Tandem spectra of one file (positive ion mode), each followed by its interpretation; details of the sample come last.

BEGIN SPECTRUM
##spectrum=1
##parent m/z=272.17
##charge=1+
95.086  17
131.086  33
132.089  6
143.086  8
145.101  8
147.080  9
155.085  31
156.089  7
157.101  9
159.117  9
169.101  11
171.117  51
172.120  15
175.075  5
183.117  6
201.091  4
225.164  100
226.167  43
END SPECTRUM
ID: Fragments with one fitting formula: 95.086 C7H11+. Eluted at 311 s.

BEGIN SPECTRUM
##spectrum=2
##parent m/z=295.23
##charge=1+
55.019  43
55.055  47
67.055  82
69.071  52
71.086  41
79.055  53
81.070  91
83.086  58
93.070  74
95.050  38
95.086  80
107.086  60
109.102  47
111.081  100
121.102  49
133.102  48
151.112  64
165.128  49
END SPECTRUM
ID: Fragments with one fitting formula: 95.086 C7H11+, 95.050 C6H7O+, 93.070 C7H9+, 83.086 C6H11+, 81.070 C6H9+, 79.055 C6H7+, 71.086 C5H11+, 69.071 C5H9+, 67.055 C5H7+, 55.055 C4H7+, 55.019 C3H3O+. Eluted at 320 s.

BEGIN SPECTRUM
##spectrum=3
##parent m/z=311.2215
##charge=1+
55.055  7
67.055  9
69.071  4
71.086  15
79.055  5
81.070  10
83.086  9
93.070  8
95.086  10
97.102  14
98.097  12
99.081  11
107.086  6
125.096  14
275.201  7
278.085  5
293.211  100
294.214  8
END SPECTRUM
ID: Fragments with one fitting formula: 107.086 C8H11+, 98.097 C6H12N+, 97.102 C7H13+, 95.086 C7H11+, 93.070 C7H9+, 83.086 C6H11+, 81.070 C6H9+, 71.086 C5H11+, 67.055 C5H7+, 55.055 C4H7+. Eluted at 322 s.

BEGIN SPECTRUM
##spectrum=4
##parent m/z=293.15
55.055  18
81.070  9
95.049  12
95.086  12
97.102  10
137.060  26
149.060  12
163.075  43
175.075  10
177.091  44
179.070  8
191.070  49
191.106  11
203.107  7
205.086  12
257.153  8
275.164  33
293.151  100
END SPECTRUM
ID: Fragments with one fitting formula: 97.102 C7H13+, 95.086 C7H11+, 81.070 C6H9+, 55.055 C4H7+. Eluted at 311 s.

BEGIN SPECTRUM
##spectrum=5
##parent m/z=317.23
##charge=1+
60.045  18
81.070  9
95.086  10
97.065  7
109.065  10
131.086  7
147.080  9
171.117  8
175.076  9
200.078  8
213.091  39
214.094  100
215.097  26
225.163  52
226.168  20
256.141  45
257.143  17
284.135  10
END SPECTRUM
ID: Ion formula probably C20H30NO2+. The selected precursor is its M+1 isotope peak. Eluted at 312 s.

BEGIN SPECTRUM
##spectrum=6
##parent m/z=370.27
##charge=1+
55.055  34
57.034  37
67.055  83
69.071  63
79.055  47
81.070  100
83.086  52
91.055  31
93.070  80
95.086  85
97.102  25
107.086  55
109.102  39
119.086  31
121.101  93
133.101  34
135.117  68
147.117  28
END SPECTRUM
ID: Fragments with one fitting formula: 147.117 C11H15+, 135.117 C10H15+, 133.101 C10H13+, 119.086 C9H11+, 109.102 C8H13+, 107.086 C8H11+, 97.102 C7H13+, 95.086 C7H11+, 93.070 C7H9+, 91.055 C7H7+, 83.086 C6H11+, 81.070 C6H9+, 79.055 C6H7+, 69.071 C5H9+, 67.055 C5H7+, 57.034 C3H5O+, 55.055 C4H7+. Often a marker: 91.055 (benzyl or tropylium); isomers are possible. Eluted at 313 s.

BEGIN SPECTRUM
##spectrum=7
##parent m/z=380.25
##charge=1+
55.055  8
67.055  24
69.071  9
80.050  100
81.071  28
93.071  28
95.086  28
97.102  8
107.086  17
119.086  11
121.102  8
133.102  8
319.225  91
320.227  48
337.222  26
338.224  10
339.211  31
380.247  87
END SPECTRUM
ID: Ion formula probably C20H36NaO5+. The selected precursor is its M+1 isotope peak. Eluted at 324 s.

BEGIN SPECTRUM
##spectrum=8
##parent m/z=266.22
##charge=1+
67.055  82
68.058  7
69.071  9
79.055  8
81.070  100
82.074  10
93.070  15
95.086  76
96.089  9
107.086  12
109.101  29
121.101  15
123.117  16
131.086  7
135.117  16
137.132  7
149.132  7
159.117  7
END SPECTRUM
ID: Composition C17H29O2+; not identified further. The selected precursor is its M+1 isotope peak. Eluted at 326 s.

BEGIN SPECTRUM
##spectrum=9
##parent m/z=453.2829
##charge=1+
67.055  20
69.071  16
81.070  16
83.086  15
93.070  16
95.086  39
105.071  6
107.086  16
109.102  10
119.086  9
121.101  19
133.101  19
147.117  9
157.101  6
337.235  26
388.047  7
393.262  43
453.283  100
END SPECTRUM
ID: Fragments with one fitting formula: 157.101 C12H13+, 147.117 C11H15+, 133.101 C10H13+, 119.086 C9H11+, 109.102 C8H13+, 107.086 C8H11+, 105.071 C8H9+, 95.086 C7H11+, 93.070 C7H9+, 83.086 C6H11+, 81.070 C6H9+, 69.071 C5H9+, 67.055 C5H7+. Eluted at 314 s.

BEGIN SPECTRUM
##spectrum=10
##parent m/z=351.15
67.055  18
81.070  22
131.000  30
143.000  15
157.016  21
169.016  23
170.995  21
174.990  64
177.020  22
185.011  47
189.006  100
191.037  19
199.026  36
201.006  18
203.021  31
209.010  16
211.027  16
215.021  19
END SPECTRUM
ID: Reads as nickel adduct ion (NiC15H33O3S+). Eluted at 317 s.

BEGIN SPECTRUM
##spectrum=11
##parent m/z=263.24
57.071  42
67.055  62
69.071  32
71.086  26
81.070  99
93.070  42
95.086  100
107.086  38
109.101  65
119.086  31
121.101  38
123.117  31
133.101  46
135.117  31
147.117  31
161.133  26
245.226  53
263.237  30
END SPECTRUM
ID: Fragments with one fitting formula: 57.071 C4H9+. Eluted at 322 s.

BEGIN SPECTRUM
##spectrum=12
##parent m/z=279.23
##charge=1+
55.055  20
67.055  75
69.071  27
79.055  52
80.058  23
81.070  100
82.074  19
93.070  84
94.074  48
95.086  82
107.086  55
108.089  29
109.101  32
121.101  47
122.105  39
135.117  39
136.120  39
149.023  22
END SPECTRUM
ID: Fragments with one fitting formula: 135.117 C10H15+, 79.055 C6H7+, 69.071 C5H9+, 67.055 C5H7+, 55.055 C4H7+. Eluted at 316 s.

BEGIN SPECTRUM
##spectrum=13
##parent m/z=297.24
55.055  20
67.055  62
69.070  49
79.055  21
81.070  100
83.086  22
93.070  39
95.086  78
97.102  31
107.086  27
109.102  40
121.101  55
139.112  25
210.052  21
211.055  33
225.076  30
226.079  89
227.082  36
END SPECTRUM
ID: Fragments with one fitting formula: 97.102 C7H13+, 95.086 C7H11+, 93.070 C7H9+, 83.086 C6H11+, 81.070 C6H9+, 79.055 C6H7+, 69.070 C5H9+, 67.055 C5H7+, 55.055 C4H7+. Eluted at 329 s.

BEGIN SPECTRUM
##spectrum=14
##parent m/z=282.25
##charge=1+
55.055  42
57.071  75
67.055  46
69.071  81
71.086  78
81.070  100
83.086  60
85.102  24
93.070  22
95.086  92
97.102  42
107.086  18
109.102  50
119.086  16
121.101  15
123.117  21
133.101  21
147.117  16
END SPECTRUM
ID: Fragments with one fitting formula: 81.070 C6H9+, 71.086 C5H11+, 69.071 C5H9+, 67.055 C5H7+, 57.071 C4H9+, 55.055 C4H7+. Eluted at 322 s.

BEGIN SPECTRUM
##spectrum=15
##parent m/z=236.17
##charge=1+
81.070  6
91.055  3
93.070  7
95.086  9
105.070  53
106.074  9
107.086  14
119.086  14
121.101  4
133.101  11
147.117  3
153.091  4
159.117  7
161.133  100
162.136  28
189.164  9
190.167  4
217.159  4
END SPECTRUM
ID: Not annotated. Eluted at 324 s.

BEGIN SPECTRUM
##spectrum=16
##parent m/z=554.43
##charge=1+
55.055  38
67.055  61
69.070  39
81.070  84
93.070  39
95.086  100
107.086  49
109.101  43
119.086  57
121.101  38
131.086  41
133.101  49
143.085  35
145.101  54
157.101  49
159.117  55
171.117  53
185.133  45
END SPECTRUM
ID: Fragments with one fitting formula: 171.117 C13H15+, 159.117 C12H15+, 157.101 C12H13+, 145.101 C11H13+, 143.085 C11H11+, 133.101 C10H13+, 131.086 C10H11+, 119.086 C9H11+, 109.101 C8H13+, 107.086 C8H11+, 95.086 C7H11+, 93.070 C7H9+, 81.070 C6H9+, 69.070 C5H9+, 67.055 C5H7+, 55.055 C4H7+. Eluted at 318 s.

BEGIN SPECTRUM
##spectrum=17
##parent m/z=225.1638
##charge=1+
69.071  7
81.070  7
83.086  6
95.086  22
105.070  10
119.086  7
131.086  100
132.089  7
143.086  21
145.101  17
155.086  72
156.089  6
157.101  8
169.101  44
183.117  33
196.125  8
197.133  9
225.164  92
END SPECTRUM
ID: Fragments with one fitting formula: 169.101 C13H13+, 157.101 C12H13+, 155.086 C12H11+, 145.101 C11H13+, 143.086 C11H11+, 131.086 C10H11+, 119.086 C9H11+, 105.070 C8H9+, 95.086 C7H11+, 83.086 C6H11+, 81.070 C6H9+, 69.071 C5H9+. Eluted at 311 s.

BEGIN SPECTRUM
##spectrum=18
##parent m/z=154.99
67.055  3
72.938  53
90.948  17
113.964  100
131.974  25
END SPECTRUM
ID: Reads as inorganic or metal-containing ion. Eluted at 315 s.

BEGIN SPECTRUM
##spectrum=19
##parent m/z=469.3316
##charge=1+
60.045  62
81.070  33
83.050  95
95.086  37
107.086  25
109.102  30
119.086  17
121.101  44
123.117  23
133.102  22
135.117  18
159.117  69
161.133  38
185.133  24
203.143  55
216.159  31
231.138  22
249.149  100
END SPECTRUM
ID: Fragments with one fitting formula: 161.133 C12H17+, 159.117 C12H15+, 135.117 C10H15+, 133.102 C10H13+, 123.117 C9H15+, 119.086 C9H11+, 109.102 C8H13+, 107.086 C8H11+, 95.086 C7H11+, 83.050 C5H7O+, 81.070 C6H9+, 60.045 C2H6NO+. Eluted at 325 s.

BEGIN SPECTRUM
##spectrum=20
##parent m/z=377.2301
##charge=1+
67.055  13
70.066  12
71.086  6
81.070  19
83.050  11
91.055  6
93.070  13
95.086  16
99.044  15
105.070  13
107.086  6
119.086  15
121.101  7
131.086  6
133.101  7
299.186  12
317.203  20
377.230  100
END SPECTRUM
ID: Fragments with one fitting formula: 133.101 C10H13+, 131.086 C10H11+, 119.086 C9H11+, 107.086 C8H11+, 105.070 C8H9+, 95.086 C7H11+, 93.070 C7H9+, 91.055 C7H7+, 81.070 C6H9+, 71.086 C5H11+, 70.066 C4H8N+, 67.055 C5H7+. Often a marker: 91.055 (benzyl or tropylium), 70.066 (proline immonium); isomers are possible. Eluted at 319 s.

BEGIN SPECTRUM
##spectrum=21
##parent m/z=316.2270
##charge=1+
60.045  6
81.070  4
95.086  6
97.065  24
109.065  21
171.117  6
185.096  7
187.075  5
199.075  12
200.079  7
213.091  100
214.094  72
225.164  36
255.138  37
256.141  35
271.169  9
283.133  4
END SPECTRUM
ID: Fragments with one fitting formula: 171.117 C13H15+, 95.086 C7H11+, 60.045 C2H6NO+. Eluted at 311 s.

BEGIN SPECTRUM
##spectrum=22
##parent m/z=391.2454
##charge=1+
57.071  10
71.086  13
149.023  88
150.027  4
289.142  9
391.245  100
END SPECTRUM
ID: Fragments with one fitting formula: 71.086 C5H11+, 57.071 C4H9+. Eluted at 326 s.

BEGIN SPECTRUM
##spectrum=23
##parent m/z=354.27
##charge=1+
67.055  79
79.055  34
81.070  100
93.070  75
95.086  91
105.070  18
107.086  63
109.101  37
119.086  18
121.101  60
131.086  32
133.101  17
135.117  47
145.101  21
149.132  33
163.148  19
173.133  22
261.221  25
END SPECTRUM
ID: Fragments with one fitting formula: 149.132 C11H17+, 145.101 C11H13+, 135.117 C10H15+, 133.101 C10H13+, 131.086 C10H11+, 119.086 C9H11+, 109.101 C8H13+, 107.086 C8H11+, 105.070 C8H9+, 95.086 C7H11+, 93.070 C7H9+, 81.070 C6H9+, 79.055 C6H7+, 67.055 C5H7+. Eluted at 322 s.

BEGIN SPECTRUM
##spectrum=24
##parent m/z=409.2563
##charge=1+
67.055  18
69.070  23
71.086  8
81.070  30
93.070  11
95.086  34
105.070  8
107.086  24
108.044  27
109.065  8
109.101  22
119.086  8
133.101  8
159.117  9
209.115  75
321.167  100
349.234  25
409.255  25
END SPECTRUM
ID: Fragments with one fitting formula: 159.117 C12H15+, 133.101 C10H13+, 119.086 C9H11+, 109.101 C8H13+, 107.086 C8H11+, 105.070 C8H9+, 95.086 C7H11+, 93.070 C7H9+, 81.070 C6H9+, 71.086 C5H11+, 69.070 C5H9+, 67.055 C5H7+. Eluted at 326 s.

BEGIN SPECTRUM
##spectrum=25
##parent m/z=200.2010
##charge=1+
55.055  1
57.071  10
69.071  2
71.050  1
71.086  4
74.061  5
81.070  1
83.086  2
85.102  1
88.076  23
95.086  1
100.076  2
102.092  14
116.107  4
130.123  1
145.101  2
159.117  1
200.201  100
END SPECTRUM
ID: Fragments with one fitting formula: 88.076 C4H10NO+, 85.102 C6H13+, 83.086 C6H11+, 74.061 C3H8NO+, 71.086 C5H11+, 69.071 C5H9+, 57.071 C4H9+. Eluted at 323 s.

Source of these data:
Sample origin: Euphorbiaceae
Instrument: Q-Exactive Plus
Study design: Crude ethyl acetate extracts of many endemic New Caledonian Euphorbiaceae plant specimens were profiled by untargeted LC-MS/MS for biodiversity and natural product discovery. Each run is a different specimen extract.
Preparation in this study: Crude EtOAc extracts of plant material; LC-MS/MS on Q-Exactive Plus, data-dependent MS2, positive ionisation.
Material: plant crude extract
Extract: ethyl acetate
Method: Q-Exactive Plus, ddMS2, positive mode
Setting: New Caledonia
Title: New Caledonian Euphorbiaceae part2
MassIVE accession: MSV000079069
